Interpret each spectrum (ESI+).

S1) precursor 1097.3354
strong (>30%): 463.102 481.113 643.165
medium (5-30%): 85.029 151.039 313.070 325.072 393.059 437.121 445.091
Fragments with one fitting formula: 85.029 C4H5O2+. Observed at 4.1 min.

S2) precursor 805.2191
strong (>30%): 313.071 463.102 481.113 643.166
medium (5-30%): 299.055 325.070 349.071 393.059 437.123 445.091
Likely formula C37H40O20 ([M+H]+, ion C37H41O20+). (p = 0.78). Observed at 4.2 min.
Fragment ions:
299.055 C16H11O6+
313.071 C17H13O6+
325.070 C18H13O6+
349.071 C20H13O6+
393.059 C21H13O8+
437.123 C24H21O8+
445.091 C25H17O8+
463.102 C25H19O9+
481.113 C25H21O10+
643.166 C31H31O15+

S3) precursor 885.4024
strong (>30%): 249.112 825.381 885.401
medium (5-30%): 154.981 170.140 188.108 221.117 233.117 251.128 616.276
Neutral losses: C2H4O2 to 825.381. Fragments with one fitting formula: 170.140 C7H16N5+. Observed at 4.2 min.

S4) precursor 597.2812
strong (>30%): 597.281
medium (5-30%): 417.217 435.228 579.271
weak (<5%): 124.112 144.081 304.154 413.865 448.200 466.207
Likely formula C32H40N2O9 ([M+H]+, ion C32H41N2O9+). (p = 0.75). Observed at 4.2 min.
Fragment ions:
124.112 C8H14N+
417.217 C26H29N2O3+
435.228 C26H31N2O4+
466.207 C23H32NO9+
579.271 C32H39N2O8+ loss of H2O
597.281 C32H41N2O9+ (precursor)

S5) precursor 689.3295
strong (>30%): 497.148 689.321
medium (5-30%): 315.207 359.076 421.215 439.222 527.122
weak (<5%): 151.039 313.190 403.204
No annotation. Observed at 4.2 min.

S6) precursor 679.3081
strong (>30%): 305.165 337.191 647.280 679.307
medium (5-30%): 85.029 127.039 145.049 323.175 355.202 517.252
Ranked ion formulas (unconfirmed): C33H47N2O13+ (91% of fragment height). Neutral losses: CH4O to 647.280, C12H20O10 to 355.202. Fragments with one fitting formula: 127.039 C6H7O3+, 85.029 C4H5O2+. Observed at 4.2 min.

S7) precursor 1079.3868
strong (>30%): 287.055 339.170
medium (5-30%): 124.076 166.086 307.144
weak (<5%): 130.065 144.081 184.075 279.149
Tentative composition C58H56N8NaO12+. This ion alone may not settle the call. (p = 0.54). Observed at 4.2 min.
Fragment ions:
124.076 C7H10NO+
166.086 C9H12NO2+

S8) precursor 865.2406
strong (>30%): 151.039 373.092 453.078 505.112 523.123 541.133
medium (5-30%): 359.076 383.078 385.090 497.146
Neutral losses: C12H20O10 to 541.133. Observed at 4.2 min.

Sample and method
Organism or sample type: Catharanthus
Acquired on: Orbitrap Fusion
Study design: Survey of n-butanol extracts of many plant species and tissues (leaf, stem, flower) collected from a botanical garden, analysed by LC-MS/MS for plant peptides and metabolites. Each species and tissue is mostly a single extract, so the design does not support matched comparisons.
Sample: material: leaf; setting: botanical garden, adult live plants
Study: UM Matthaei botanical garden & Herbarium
